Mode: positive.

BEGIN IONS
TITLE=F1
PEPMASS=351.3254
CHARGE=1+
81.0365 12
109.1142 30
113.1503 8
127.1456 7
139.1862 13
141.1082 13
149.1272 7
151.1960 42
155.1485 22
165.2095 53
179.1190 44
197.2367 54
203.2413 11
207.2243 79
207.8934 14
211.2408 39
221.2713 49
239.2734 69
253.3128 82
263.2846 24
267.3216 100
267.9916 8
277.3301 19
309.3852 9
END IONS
The ion is C23H43O2+. A better scan would help confirm this. Much of the strong signal is not assigned to this ion. Retention 2188 s.

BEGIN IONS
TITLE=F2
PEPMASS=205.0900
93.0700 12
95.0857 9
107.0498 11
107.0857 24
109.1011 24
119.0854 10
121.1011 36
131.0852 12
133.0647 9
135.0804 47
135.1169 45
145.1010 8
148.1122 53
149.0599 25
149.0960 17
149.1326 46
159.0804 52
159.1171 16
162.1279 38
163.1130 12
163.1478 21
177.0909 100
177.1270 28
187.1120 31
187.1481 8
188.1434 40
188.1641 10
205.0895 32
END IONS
Fragments with one fitting formula: 131.0852 C10H11+, 109.1011 C8H13+, 95.0857 C7H11+. Retention 2213 s.

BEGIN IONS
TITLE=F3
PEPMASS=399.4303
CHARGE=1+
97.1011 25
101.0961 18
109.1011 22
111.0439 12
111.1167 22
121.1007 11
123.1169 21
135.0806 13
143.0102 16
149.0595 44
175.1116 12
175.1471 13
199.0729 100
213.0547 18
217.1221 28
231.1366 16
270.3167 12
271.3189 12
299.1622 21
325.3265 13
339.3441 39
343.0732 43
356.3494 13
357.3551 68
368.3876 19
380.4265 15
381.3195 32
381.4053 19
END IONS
Fragments with one fitting formula: 111.1167 C8H15+, 109.1011 C8H13+, 97.1011 C7H13+. Retention 2214 s.

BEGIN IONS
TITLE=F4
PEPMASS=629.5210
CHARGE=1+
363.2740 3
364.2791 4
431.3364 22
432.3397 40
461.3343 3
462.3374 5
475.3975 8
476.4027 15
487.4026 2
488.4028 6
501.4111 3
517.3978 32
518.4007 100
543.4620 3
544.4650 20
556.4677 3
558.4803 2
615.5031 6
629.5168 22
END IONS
Reads as inorganic or metal-containing ion. A better scan would help confirm this. Confidence 0.78. Retention 2207 s.

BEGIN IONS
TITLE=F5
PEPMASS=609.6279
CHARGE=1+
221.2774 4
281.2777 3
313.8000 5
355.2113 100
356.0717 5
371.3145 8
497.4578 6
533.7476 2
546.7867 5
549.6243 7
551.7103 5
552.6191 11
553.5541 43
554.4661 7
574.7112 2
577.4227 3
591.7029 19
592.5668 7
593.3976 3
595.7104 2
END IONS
Reads as siloxane background ion. A better scan would help confirm this. Confidence 0.93. Retention 2199 s.

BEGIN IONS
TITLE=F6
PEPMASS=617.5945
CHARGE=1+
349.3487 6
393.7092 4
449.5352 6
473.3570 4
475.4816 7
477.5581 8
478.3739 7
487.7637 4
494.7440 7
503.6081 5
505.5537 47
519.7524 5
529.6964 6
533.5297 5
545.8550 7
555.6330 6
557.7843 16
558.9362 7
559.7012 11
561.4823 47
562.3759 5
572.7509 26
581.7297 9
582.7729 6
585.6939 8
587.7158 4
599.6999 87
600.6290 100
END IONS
Reads as inorganic or metal-containing ion. Confidence 0.65. Retention 2204 s.

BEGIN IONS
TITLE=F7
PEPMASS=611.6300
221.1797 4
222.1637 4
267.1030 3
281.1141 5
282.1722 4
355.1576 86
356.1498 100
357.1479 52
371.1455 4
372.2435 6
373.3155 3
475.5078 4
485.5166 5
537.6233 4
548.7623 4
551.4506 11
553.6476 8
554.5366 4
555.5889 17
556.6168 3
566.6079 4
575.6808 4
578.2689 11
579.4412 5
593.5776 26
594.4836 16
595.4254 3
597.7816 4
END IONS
Reads as siloxane background ion. A better scan would help confirm this. Confidence 0.93. Retention 2205 s.

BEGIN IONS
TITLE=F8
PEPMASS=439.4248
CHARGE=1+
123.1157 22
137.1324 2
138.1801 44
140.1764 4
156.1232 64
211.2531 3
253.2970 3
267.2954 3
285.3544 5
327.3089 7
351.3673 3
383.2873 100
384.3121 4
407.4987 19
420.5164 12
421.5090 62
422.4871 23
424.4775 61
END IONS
The ion is C27H55N2O2+. A better scan would help confirm this. Much of the strong signal is not assigned to this ion. Retention 2212 s.

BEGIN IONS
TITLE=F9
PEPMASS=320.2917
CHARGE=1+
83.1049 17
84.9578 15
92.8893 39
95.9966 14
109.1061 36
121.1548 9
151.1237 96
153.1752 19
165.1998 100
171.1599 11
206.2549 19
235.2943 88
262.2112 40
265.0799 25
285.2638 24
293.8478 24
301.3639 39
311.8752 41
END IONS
Unknown. Retention 2199 s.

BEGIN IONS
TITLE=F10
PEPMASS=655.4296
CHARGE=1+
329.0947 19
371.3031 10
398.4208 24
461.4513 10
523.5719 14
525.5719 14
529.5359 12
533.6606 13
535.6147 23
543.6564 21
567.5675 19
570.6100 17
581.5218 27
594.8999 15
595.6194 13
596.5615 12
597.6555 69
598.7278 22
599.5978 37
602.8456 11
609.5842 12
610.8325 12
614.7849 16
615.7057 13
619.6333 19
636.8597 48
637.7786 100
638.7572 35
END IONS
Tentative composition C38H59N2O7+. This ion alone may not settle the call. Retention 2202 s.

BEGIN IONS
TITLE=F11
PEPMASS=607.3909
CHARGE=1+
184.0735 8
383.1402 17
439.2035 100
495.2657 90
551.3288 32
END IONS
Precursor loses C4H8 to 551.3288. Fragment formulas: 495.2657 C30H40O4P+, 439.2035 C26H32O4P+. C38H56O4P+; most likely C38H55O4P as [M+H]+. No structure assigned. Confidence 0.88. Retention 2186 s.
Ranked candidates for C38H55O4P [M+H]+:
- CC(C)(C)c1ccc(OP(=O)(Oc2ccc(C(C)(C)C)cc2C(C)(C)C)Oc2ccc(C(C)(C)C)cc2C(C)(C)C)cc1 (in silico), p=0.16
- (2-tert-butylphenyl) bis(2,4-ditert-butylphenyl) phosphate, CC(C)(C)c1ccc(OP(=O)(Oc2ccccc2C(C)(C)C)Oc2ccc(C(C)(C)C)cc2C(C)(C)C)c(C(C)(C)C)c1, p=0.04
- not listed, p=0.80

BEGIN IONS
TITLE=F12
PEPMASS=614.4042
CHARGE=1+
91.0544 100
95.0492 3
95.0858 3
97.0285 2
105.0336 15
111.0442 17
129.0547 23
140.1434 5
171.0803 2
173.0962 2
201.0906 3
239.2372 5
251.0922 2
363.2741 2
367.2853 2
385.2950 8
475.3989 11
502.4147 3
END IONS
Peaks explained: 129.0547 C6H9O3+, 91.0544 C7H7+. C36H56NO7+; most likely C36H52O7 as [M+NH4]+. No structure assigned. Confidence 0.86. Retention 2203 s.
Ranked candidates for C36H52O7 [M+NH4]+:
- CCCCCCCCCCCCCCCC(=O)OCC(O)C1OC(c2ccccc2)OC2COC(c3ccccc3)OC21, p=0.18
- CC(C)CCCCCCCCCCCCC(=O)OCC(O)C1OC(c2ccccc2)OC2COC(c3ccccc3)OC21, p=0.10
- not listed, p=0.72

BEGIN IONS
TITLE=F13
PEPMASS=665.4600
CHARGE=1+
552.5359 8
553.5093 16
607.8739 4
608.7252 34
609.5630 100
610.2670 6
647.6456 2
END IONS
Tentative composition C42H64O4P+. The selected precursor is its M+2 isotope peak. Retention 2191 s.

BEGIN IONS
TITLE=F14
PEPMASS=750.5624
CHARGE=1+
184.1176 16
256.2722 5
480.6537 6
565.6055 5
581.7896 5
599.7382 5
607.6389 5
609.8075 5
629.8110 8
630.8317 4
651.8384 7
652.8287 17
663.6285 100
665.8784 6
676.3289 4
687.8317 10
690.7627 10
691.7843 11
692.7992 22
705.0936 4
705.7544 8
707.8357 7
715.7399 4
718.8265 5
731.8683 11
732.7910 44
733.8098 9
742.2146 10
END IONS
The ion is C40H81NO9P+. A better scan would help confirm this. Much of the strong signal is not assigned to this ion. Retention 2189 s.

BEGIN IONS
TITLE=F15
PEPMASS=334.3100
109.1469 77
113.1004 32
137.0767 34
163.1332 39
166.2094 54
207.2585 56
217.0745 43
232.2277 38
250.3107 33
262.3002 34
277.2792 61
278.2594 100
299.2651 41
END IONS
Tentative composition C22H40NO+. Retention 2205 s.

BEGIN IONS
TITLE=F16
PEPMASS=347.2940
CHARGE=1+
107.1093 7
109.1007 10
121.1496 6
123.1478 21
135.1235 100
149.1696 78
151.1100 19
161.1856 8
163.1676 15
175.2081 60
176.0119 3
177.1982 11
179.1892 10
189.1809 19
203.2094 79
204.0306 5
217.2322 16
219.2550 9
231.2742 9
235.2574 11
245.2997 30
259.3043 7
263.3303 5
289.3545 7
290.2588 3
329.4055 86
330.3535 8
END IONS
The ion is C23H39O2+. A better scan would help confirm this. Much of the strong signal is not assigned to this ion. Retention 2191 s.

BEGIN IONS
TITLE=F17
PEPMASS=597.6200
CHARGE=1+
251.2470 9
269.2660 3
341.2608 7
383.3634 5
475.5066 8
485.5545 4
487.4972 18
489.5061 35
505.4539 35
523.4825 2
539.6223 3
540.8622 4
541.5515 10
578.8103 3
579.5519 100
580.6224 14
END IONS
Reads as inorganic or metal-containing ion. Confidence 0.65. Retention 2200 s.

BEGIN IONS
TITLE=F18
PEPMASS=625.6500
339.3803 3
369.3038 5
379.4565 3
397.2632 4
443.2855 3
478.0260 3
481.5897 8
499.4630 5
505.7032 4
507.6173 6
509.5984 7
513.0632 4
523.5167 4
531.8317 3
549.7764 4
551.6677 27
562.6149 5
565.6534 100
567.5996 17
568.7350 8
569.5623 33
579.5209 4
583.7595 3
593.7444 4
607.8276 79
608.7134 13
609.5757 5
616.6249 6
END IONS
Reads as inorganic or metal-containing ion. Confidence 0.65. Retention 2209 s.

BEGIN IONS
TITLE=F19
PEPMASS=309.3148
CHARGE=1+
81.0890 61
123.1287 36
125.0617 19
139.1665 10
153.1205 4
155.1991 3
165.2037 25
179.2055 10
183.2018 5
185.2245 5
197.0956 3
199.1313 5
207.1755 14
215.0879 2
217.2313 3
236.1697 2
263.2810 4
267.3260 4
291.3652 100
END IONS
The ion is C21H41O+. A better scan would help confirm this. Much of the strong signal is not assigned to this ion. Retention 2190 s.

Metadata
Sample origin: Homo sapiens
Mass spectrometer: LTQ Orbitrap Velos
Preparation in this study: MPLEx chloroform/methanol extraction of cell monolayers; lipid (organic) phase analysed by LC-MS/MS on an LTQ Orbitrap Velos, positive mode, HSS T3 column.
Sample metadata: treatment: icMERS-CoV infection; time: 12 h; material: primary human airway epithelial cells; method: lipidomics LC-MS/MS positive mode, HSS T3 column, LTQ Orbitrap Velos
Project: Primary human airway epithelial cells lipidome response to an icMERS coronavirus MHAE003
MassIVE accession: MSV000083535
